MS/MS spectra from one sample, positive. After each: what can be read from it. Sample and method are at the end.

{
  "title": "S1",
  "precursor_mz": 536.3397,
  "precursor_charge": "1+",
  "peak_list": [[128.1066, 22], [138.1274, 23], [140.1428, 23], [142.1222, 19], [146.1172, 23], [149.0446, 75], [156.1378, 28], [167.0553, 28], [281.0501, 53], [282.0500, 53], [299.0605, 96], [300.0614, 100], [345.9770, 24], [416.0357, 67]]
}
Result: By mass alone: 140.1428 C9H18N+, 138.1274 C9H16N+. RT 6.6 min.

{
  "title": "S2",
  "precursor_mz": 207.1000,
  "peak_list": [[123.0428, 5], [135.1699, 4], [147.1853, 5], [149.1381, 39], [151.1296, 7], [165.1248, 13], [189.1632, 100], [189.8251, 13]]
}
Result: The ion is C12H15O3+. A better scan would help confirm this. Much of the strong signal is not assigned to this ion. RT 6.7 min.

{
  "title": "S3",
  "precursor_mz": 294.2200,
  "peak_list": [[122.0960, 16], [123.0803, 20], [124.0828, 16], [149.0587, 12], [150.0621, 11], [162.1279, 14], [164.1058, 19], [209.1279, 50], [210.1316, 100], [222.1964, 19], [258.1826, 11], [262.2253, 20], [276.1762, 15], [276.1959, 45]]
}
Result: By mass alone: 162.1279 C11H16N+, 122.0960 C8H12N+. RT 6.8 min.

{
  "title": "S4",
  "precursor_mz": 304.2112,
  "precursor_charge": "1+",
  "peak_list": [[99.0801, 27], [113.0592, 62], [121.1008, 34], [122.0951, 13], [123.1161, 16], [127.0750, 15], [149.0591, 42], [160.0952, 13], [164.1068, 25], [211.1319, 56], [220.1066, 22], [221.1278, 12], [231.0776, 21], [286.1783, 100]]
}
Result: By mass alone: 123.1161 C9H15+. Candidate ion formulas, none certain: C15H30NO5+ (73% of fragment height). RT 6.8 min.

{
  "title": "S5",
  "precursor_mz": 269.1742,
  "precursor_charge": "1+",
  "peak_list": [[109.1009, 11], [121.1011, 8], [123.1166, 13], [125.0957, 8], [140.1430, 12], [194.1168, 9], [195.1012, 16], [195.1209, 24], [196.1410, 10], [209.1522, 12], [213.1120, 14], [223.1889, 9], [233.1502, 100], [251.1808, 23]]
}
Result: Neutral losses: C4H8 to 213.1120, C2H4O2 to 209.1522, C6H10O4 to 123.1166. By mass alone: 140.1430 C9H18N+, 123.1166 C9H15+, 121.1011 C9H13+, 109.1009 C8H13+. RT 6.8 min.

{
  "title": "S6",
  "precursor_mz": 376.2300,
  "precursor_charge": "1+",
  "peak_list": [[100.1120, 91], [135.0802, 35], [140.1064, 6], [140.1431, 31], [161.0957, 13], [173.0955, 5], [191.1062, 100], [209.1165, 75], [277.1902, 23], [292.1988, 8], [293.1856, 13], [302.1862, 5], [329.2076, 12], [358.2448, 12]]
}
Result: By mass alone: 140.1431 C9H18N+, 100.1120 C6H14N+. RT 6.9 min.

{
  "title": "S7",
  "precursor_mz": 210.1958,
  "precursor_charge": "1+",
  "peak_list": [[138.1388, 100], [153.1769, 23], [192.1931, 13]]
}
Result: Likely formula C12H23N3 ([M+H]+, ion C12H24N3+). A better scan would help confirm this. Confidence 0.78. RT 6.9 min.

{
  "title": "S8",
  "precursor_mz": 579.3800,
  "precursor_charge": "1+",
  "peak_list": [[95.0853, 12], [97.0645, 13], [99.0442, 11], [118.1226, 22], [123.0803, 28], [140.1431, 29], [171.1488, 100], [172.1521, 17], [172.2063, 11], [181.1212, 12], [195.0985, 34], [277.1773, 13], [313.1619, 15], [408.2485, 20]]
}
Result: By mass alone: 172.2063 C11H26N+, 140.1431 C9H18N+, 118.1226 C6H16NO+, 95.0853 C7H11+. RT 6.9 min.

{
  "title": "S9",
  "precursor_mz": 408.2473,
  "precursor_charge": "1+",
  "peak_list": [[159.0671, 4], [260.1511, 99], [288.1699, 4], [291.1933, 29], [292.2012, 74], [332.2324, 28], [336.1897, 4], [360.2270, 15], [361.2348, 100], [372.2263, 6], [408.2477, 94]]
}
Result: Candidate ion formulas, none certain: C21H34N3O5+ (93% of fragment height). RT 6.9 min.

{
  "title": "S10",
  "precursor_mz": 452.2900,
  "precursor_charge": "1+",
  "peak_list": [[101.0596, 10, "C5H9O2+"], [102.1274, 24, "C6H16N+"], [109.1011, 10, "C8H13+"], [123.1167, 23, "C9H15+"], [140.1430, 50, "C9H18N+"], [141.1459, 13], [208.1685, 13, "C13H22NO+"], [210.1844, 100, "C13H24NO+"], [226.1795, 43, "C13H24NO2+"], [227.2112, 45, "C13H27N2O+"], [291.1942, 19, "C18H27O3+"], [332.1330, 15], [389.2613, 50], [417.3470, 10]]
}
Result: Tentative composition C27H38N3O3+. A better scan would help confirm this. Confidence 0.79. RT 6.9 min.

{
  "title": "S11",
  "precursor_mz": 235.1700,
  "peak_list": [[113.0594, 35, "C6H9O2+"], [135.0799, 4, "C9H11O+"], [149.0592, 4, "C9H9O2+"], [175.1112, 7, "C12H15O+"], [177.0905, 5, "C11H13O2+"], [177.1268, 5, "C12H17O+"], [179.1061, 5, "C11H15O2+"], [189.1270, 7, "C13H17O+"], [202.1220, 23], [203.1254, 6], [216.1096, 10], [217.1226, 13], [217.1580, 7, "C15H21O+"], [235.1676, 100, "C15H23O2+ precursor"]]
}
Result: Likely formula C15H22O2 ([M+H]+, ion C15H23O2+). Confidence 0.89. RT 7.0 min.

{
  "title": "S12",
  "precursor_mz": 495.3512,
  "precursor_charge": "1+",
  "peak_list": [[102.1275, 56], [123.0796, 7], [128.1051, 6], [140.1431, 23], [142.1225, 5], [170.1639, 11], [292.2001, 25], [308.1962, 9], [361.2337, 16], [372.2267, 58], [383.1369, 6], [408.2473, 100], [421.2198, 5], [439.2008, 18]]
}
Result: By mass alone: 170.1639 C9H20N3+, 140.1431 C9H18N+, 102.1275 C6H16N+. RT 7.0 min.

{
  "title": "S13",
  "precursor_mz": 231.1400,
  "peak_list": [[109.0646, 9, "C7H9O+"], [135.0800, 10, "C9H11O+"], [149.0593, 7, "C9H9O2+"], [159.0799, 3, "C11H11O+"], [161.0956, 4, "C11H13O+"], [173.0957, 5, "C12H13O+"], [175.0749, 5, "C11H11O2+"], [175.1112, 6, "C12H15O+"], [187.1112, 3, "C13H15O+"], [189.0905, 4, "C12H13O2+"], [189.1269, 5, "C13H17O+"], [203.1062, 6, "C13H15O2+"], [203.1425, 10, "C14H19O+"], [231.1371, 100, "C15H19O2+ precursor"]]
}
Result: Likely formula C15H18O2 ([M+H]+, ion C15H19O2+). Confidence 0.74. RT 7.0 min.

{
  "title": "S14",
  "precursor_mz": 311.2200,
  "peak_list": [[95.0854, 20, "C7H11+"], [109.1008, 29, "C8H13+"], [123.0799, 31, "C8H11O+"], [123.1165, 28, "C9H15+"], [137.0956, 26, "C9H13O+"], [153.0903, 22, "C9H13O2+"], [167.1052, 21, "C10H15O2+"], [251.1623, 25, "C15H23O3+"], [255.1138, 100], [265.2152, 22, "C17H29O2+"], [275.2000, 31, "C18H27O2+"], [293.1714, 41], [293.2088, 48, "C18H29O3+"], [311.2155, 98]]
}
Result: The ion is C18H31O4+. Confidence 0.91. RT 7.1 min.

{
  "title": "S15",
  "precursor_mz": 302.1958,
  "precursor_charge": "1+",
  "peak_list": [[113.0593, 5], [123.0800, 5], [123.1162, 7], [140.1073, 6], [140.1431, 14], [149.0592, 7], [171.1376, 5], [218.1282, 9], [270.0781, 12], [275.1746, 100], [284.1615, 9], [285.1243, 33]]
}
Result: Neutral losses: C6H10O5 to 140.1431. By mass alone: 140.1431 C9H18N+, 140.1073 C8H14NO+, 123.1162 C9H15+. RT 7.1 min.

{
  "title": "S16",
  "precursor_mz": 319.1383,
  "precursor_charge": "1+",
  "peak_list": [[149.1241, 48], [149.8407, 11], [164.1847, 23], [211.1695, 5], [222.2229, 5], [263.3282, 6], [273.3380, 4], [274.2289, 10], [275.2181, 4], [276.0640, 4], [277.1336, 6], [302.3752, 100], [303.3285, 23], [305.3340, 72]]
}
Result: Tentative composition C14H23O8+. A better scan would help confirm this. Much of the strong signal is not assigned to this ion. RT 7.1 min.

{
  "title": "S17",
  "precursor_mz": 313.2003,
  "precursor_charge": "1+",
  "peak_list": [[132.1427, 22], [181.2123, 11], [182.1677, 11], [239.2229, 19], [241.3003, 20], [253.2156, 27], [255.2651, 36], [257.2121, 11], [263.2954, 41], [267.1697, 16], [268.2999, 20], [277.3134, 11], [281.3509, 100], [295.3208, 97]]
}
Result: Tentative composition C17H29O5+. A better scan would help confirm this. Much of the strong signal is not assigned to this ion. RT 7.1 min.

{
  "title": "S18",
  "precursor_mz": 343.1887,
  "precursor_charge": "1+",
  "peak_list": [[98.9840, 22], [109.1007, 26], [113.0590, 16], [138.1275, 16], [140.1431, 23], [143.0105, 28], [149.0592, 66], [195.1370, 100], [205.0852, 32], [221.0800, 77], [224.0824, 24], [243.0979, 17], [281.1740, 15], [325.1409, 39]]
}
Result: Tentative composition C14H32O7P+. A better scan would help confirm this. RT 7.1 min.

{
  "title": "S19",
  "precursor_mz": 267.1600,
  "peak_list": [[109.0646, 24, "C7H9O+"], [109.1010, 19, "C8H13+"], [119.0488, 100, "C8H7O+"], [121.0644, 28, "C8H9O+"], [121.1009, 33, "C9H13+"], [123.0801, 44, "C8H11O+"], [137.0956, 21, "C9H13O+"], [139.1112, 20, "C9H15O+"], [140.1066, 18], [140.1430, 26], [155.0672, 30], [169.0854, 54, "C9H13O3+"], [249.1839, 29], [249.2322, 22]]
}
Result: Tentative composition C15H23O4+. Confidence 0.66. RT 7.2 min.

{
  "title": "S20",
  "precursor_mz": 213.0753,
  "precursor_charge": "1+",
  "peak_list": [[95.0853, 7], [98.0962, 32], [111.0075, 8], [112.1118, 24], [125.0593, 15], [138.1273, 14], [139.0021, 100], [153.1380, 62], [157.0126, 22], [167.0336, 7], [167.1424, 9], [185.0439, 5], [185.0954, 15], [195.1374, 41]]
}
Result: Tentative composition C10H13O5+. The call may need more than this one scan. RT 7.2 min.

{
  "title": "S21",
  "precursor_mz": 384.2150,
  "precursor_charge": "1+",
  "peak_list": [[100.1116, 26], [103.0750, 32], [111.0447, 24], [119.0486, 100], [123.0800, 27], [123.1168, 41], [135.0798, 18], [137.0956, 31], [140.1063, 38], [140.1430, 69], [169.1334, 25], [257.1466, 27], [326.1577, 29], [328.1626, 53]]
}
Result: By mass alone: 140.1430 C9H18N+, 123.1168 C9H15+, 111.0447 C6H7O2+, 100.1116 C6H14N+. RT 7.2 min.

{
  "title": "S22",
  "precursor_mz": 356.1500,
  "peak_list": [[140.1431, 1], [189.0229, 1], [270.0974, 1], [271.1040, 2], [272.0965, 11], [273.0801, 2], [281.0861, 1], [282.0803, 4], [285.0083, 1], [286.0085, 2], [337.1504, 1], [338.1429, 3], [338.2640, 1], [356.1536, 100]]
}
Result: By mass alone: 140.1431 C9H18N+. Candidate ion formulas, none certain: C17H26NO5S+ (65% of fragment height). RT 7.3 min.

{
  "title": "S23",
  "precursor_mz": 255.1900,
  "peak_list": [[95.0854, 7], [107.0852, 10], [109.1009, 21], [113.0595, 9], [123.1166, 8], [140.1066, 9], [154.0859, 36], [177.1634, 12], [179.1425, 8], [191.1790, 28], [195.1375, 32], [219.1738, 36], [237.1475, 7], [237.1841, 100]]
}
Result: By mass alone: 123.1166 C9H15+, 109.1009 C8H13+, 107.0852 C8H11+, 95.0854 C7H11+. RT 7.3 min.

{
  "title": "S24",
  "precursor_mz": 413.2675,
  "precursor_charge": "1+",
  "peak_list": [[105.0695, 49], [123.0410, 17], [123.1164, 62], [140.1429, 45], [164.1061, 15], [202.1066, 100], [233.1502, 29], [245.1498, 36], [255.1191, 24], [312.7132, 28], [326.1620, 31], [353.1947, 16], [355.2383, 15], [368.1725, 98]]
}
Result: By mass alone: 140.1429 C9H18N+, 123.1164 C9H15+, 105.0695 C8H9+. RT 7.3 min.

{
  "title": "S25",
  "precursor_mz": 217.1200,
  "peak_list": [[135.0801, 2, "C9H11O+"], [147.0800, 4, "C10H11O+"], [149.0594, 4, "C9H9O2+"], [159.1164, 3, "C12H15+"], [161.0592, 3, "C10H9O2+"], [161.0956, 7, "C11H13O+"], [175.1113, 7, "C12H15O+"], [175.1475, 2], [189.0543, 2], [189.0905, 16, "C12H13O2+"], [189.1269, 9, "C13H17O+"], [199.1113, 2, "C14H15O+"], [199.1474, 2], [217.1216, 100, "C14H17O2+ precursor"]]
}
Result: Likely formula C14H16O2 ([M+H]+, ion C14H17O2+). Confidence 0.76. RT 7.3 min.

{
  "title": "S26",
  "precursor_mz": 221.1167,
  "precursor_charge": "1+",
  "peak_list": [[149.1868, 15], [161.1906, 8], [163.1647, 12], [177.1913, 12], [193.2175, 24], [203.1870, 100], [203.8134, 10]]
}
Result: The ion is C13H17O3+. A better scan would help confirm this. Much of the strong signal is not assigned to this ion. RT 7.4 min.

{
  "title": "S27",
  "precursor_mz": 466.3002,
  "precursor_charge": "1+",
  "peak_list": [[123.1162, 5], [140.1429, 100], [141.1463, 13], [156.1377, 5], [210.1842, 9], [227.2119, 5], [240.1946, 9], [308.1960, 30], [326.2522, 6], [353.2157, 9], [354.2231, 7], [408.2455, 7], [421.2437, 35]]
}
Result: Neutral losses: C2H7N to 421.2437. By mass alone: 140.1429 C9H18N+. RT 7.4 min.

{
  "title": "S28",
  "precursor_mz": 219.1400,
  "peak_list": [[135.0801, 5, "C9H11O+"], [145.0644, 1, "C10H9O+"], [149.0593, 18, "C9H9O2+"], [149.0959, 2, "C10H13O+"], [161.1322, 1, "C12H17+"], [163.0750, 2, "C10H11O2+"], [173.0956, 6, "C12H13O+"], [175.1112, 2, "C12H15O+"], [177.0907, 3, "C11H13O2+"], [177.1270, 2, "C12H17O+"], [191.1062, 3, "C12H15O2+"], [201.1270, 6, "C14H17O+"], [201.1632, 1], [219.1374, 100, "C14H19O2+ precursor"]]
}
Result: Likely formula C14H18O2 ([M+H]+, ion C14H19O2+). Confidence 0.75. RT 7.4 min.

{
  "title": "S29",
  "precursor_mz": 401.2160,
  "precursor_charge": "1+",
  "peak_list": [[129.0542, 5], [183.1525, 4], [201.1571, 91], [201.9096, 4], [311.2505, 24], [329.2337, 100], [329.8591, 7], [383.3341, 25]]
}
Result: The ion is C20H33O8+. A better scan would help confirm this. Much of the strong signal is not assigned to this ion. RT 7.4 min.

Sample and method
Source: Homo sapiens
Acquired on: LTQ Orbitrap Velos
This injection: time: 24 h; treatment: icMERS-CoV infection; method: lipidomics LC-MS/MS positive mode, HSS T3 column, LTQ Orbitrap Velos; material: primary human airway epithelial cells
Study: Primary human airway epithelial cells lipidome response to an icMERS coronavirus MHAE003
